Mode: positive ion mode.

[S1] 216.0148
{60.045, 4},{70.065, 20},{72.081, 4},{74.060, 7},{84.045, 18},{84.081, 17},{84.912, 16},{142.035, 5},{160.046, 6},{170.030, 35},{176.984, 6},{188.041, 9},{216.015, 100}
Best ion formula, uncertain: C6H8KN3NaO2+. Another ion of the same compound would help confirm this. Observed at 0.2 min.

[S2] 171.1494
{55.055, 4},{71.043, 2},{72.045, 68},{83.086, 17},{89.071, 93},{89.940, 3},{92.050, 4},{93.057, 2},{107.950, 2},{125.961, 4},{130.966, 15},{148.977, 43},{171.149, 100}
[M+H]+ of C9H18N2O; best candidate, uncertain: 3-Cyclohexyl-1,1-dimethylurea, CN(C)C(=O)NC1CCCCC1. Observed at 0.0 min.
Ranked candidates for C9H18N2O [M+H]+: 3-Cyclohexyl-1,1-dimethylurea, CN(C)C(=O)NC1CCCCC1, p=0.57; other, p=0.43
Annotated peaks: 55.055 = C4H7+; 72.045 = C3H6NO+ (C6H13N lost); 83.086 = C6H11+ (C3H8N2O lost); 89.071 = C3H9N2O+ (C6H10 lost); 92.050 = C6H6N+ (C3H13NO lost); 171.149 = precursor

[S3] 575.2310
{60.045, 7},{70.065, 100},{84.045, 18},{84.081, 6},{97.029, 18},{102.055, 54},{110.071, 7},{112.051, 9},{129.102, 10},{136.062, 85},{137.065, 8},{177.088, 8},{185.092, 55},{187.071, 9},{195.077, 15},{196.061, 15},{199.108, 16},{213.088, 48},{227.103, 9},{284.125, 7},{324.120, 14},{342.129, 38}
Low-mass fragments fit 136.062 C5H6N5+, 129.102 C6H13N2O+, 112.051 C4H6N3O+, 110.071 C5H8N3+, 102.055 C4H8NO2+, 97.029 C5H5O2+, 84.081 C5H10N+, 84.045 C4H6NO+, 70.065 C4H8N+, 60.045 C2H6NO+. Ranked ion formulas (unconfirmed): C22H35N6O12+, score 0.25. Observed at 0.3 min.

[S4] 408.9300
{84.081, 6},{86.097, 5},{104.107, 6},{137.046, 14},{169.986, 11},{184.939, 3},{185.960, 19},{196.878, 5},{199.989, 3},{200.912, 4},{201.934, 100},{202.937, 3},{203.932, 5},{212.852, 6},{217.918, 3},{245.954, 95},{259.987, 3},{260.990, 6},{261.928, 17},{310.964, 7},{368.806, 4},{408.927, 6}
Reads as inorganic or metal-containing ion. Observed at 0.3 min.

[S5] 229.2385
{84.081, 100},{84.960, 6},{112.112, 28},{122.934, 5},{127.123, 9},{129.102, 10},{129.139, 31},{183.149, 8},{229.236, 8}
Likely formula C12H28N4 ([M+H]+, ion C12H29N4+). Observed at 0.2 min.
Ranked candidates for C12H28N4 [M+H]+: CC=NCCCNCCCCNCCCN, p=0.48; other, p=0.52
Annotated peaks: 84.081 = C5H10N+; 112.112 = C7H14N+; 127.123 = C7H15N2+; 129.139 = C7H17N2+

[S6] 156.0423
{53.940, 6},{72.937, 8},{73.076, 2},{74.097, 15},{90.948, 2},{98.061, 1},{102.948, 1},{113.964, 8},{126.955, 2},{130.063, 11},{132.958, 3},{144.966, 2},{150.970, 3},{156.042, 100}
Reads as inorganic or metal-containing ion. A better scan would help confirm this. Observed at 0.1 min.

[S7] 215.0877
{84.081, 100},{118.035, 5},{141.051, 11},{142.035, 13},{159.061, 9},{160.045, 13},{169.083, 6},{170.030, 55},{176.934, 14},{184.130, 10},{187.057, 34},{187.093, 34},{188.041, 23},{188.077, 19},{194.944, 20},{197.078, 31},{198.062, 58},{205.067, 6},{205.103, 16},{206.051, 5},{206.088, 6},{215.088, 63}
Losses from the precursor: NH3 to 198.062, CO to 187.093, C2H4 to 187.057, C2H7N to 170.030. Observed at 0.2 min.

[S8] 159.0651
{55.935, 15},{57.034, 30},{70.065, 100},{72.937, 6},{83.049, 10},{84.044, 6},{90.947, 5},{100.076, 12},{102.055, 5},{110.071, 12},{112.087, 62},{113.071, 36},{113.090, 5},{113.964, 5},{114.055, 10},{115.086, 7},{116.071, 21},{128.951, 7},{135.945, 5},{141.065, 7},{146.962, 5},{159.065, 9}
Low-mass fragments fit 114.055 C5H8NO2+, 113.071 C5H9N2O+, 110.071 C5H8N3+, 84.044 C4H6NO+, 83.049 C5H7O+, 57.034 C3H5O+. Observed at 0.2 min.

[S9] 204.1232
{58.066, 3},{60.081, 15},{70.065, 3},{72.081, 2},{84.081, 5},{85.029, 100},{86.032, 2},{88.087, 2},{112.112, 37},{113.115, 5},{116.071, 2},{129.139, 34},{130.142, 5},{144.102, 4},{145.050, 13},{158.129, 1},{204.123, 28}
[M]+ of C9H18NO4; a weak lead is Acetylcarnitine, CC(=O)OC(CC(=O)O)C[N+](C)(C)C or something close to it. Observed at 0.3 min.
Ranked candidates for C9H18NO4 [M+H]+: Acetylcarnitine, CC(=O)OC(CC(=O)O)C[N+](C)(C)C, p=0.30; other, p=0.70
Annotated peaks: 60.081 = C3H10N+; 84.081 = C5H10N+; 85.029 = C4H5O2+; 112.112 = C7H14N+ (C2H4O4 lost); 145.050 = C6H9O4+ (C3H9N lost); 204.123 = precursor

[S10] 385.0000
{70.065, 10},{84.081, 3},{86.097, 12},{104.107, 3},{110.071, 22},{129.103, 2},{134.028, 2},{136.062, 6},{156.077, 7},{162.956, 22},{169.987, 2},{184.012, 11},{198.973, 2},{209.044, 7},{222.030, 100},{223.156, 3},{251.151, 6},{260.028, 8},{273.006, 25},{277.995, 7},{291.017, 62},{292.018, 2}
Low-mass fragments fit 156.077 C6H10N3O2+, 136.062 C5H6N5+, 110.071 C5H8N3+, 86.097 C5H12N+, 70.065 C4H8N+. Observed at 0.3 min.

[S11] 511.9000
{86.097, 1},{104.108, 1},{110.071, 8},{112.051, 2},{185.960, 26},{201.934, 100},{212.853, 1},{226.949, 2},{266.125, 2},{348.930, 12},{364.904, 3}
Reads as inorganic or metal-containing ion. Observed at 0.3 min.

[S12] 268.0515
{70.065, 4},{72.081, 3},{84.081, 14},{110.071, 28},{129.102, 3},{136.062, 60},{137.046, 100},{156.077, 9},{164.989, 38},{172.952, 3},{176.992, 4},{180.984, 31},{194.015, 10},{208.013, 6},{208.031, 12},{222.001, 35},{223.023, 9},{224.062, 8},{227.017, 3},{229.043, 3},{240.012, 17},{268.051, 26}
Ion formula C9H15KN3O2S+; adduct and structure open. Another ion of the same compound would help confirm this. Observed at 0.3 min.

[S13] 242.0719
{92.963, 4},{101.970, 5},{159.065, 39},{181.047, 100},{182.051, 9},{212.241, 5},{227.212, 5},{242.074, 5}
[M+Na]+ of C9H14O6; probably triacetin, CC(=O)OCC(COC(C)=O)OC(C)=O or a near isomer. What was isolated is the M+1 isotope of that ion. Observed at 0.1 min.

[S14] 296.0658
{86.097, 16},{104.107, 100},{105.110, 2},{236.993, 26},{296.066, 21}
[M+K]+ of C8H20NO6P, probably Glycero-3-phosphocholine, C[N+](C)(C)CCOP(=O)([O-])OCC(O)CO. Likely class: Glycerophospholipids. Observed at 0.2 min.
Ranked candidates for C8H20NO6P [M+K]+: Glycero-3-phosphocholine, C[N+](C)(C)CCOP(=O)([O-])OCC(O)CO, p=0.87; other, p=0.13
Annotated peaks: 86.097 = C5H12N+; 104.107 = C5H14NO+ choline; 236.993 = C5H11KO6P+ (*CCOP(=O)([O-])OCC(O)CO); 296.066 = precursor

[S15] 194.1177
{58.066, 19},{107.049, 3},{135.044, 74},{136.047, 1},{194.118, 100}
[M]+ of C11H16NO2; best candidate, uncertain: (4-carboxyphenyl)methyl-trimethylazanium, C[N+](C)(C)Cc1ccc(C(=O)O)cc1. Observed at 0.0 min.
Ranked candidates for C11H16NO2 [M]+: (4-carboxyphenyl)methyl-trimethylazanium, C[N+](C)(C)Cc1ccc(C(=O)O)cc1, p=0.58; (3-carboxyphenyl)methyl-trimethylazanium, C[N+](C)(C)Cc1cccc(C(=O)O)c1, p=0.06; other, p=0.36
Annotated peaks: 58.066 = C3H8N+; 107.049 = C7H7O+ (C4H9NO lost); 135.044 = C8H7O2+ (C3H9N lost); 194.118 = precursor

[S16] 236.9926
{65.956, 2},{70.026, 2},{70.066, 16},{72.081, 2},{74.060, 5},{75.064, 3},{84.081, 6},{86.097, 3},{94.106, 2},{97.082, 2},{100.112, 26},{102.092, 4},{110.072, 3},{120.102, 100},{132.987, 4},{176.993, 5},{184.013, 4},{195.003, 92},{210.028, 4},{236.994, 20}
Unassigned. Observed at 0.2 min.

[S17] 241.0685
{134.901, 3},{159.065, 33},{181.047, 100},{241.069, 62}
[M+Na]+ of C9H14O6; probably triacetin, CC(=O)OCC(COC(C)=O)OC(C)=O or a near isomer. Observed at 0.0 min.
Ranked candidates for C9H14O6 [M+Na]+: triacetin, CC(=O)OCC(COC(C)=O)OC(C)=O, p=0.44; dimethyl 3-acetyloxypentanedioate, COC(=O)CC(CC(=O)OC)OC(C)=O, p=0.05; other, p=0.51
Annotated peaks: 159.065 = C7H11O4+ (C2H3NaO2 lost); 181.047 = C7H10NaO4+ (C2H4O2 lost); 241.069 = precursor

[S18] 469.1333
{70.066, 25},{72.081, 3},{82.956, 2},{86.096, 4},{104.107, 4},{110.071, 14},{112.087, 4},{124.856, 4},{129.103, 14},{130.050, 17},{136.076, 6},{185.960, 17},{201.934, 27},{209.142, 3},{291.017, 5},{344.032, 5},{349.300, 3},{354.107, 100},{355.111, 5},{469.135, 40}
Likely formula C17H26N4O9 ([M+K]+, ion C17H26KN4O9+). Another ion of the same compound would help confirm this. Observed at 0.3 min.
Annotated peaks: 70.066 = C4H8N+; 104.107 = C5H14NO+; 110.071 = C5H8N3+; 112.087 = C5H10N3+; 129.103 = C6H13N2O+; 130.050 = C5H8NO3+; 136.076 = C8H10NO+; 291.017 = C14H8KN2O3+; 354.107 = C13H21KN3O6+; 469.135 = precursor

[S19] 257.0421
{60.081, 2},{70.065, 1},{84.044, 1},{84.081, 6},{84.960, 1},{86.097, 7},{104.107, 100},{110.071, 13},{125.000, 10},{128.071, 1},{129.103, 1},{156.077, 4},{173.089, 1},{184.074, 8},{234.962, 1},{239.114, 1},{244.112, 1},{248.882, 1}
Best ion formula, uncertain: C7H14O8P+. Another ion of the same compound would help confirm this. Some main peaks are unassigned, so the spectrum may be mixed. Observed at 0.2 min.

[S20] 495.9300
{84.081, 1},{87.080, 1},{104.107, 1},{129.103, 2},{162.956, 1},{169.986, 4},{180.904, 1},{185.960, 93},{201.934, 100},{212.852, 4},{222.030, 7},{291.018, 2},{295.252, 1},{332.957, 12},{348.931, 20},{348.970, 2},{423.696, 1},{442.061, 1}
Reads as inorganic or metal-containing ion. Observed at 0.3 min.

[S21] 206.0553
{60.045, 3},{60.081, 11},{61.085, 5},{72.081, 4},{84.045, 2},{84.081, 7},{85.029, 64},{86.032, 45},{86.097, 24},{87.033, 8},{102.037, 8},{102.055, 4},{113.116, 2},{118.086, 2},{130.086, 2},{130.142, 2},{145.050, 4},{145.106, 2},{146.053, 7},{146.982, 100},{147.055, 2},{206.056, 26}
[M+Na]+ of C5H14NO4P; best candidate, uncertain: Phosphocholine, C[N+](C)(C)CCOP(=O)([O-])O. Observed at 0.3 min.
Ranked candidates for C5H14NO4P [M+Na]+: Phosphocholine, C[N+](C)(C)CCOP(=O)([O-])O, p=0.66; other, p=0.34
Annotated peaks: 60.081 = C3H10N+; 84.081 = C5H10N+; 86.097 = C5H12N+; 146.982 = C2H5NaO4P+ (C3H9N lost); 206.056 = precursor

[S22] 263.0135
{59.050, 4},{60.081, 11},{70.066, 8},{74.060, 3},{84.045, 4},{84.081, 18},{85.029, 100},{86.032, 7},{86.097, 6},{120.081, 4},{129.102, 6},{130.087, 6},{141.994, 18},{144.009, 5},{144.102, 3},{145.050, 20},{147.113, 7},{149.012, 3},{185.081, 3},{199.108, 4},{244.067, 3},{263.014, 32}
[M+Na]+ of C6H12N2O4S2, probably Cystine, NC(CSSCC(N)C(=O)O)C(=O)O. Another ion of the same compound would help confirm this. Observed at 0.3 min.
Annotated peaks: 59.050 = C3H7O+; 60.081 = C3H10N+; 70.066 = C4H8N+; 84.081 = C5H10N+; 85.029 = C4H5O2+; 86.097 = C5H12N+; 130.087 = C6H12NO2+; 141.994 = C3H5NNaO2S+; 144.009 = C3H7NNaO2S+; 145.050 = C6H9O4+; 263.014 = precursor

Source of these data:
Sample origin: Mus musculus
MS platform: Q Exactive
Extract: methanol-water (1:1)
Material: ileum
Method: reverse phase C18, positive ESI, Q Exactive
Study: ABX 3D Mouse Plates 1-16
Repository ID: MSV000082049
